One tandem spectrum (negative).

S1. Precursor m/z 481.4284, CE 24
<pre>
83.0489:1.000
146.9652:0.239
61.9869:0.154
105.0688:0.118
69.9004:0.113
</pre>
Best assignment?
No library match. Ranked ion formulas (unconfirmed): C30H57O4- 0.37. Eluted at 831 s.

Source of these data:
Organism: Homo sapiens
Acquired on: Thermo Q Exactive Orbitrap
Preparation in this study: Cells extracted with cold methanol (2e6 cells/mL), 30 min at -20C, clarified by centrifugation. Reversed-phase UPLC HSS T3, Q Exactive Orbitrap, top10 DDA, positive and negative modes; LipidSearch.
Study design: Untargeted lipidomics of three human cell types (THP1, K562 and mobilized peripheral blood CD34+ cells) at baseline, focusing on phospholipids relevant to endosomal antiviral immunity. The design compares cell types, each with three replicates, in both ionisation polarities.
Strain: K562
Genotype: IFITM3 overexpression
Material: cultured cells
This injection: group: K562 Oe-IFITM3
Project: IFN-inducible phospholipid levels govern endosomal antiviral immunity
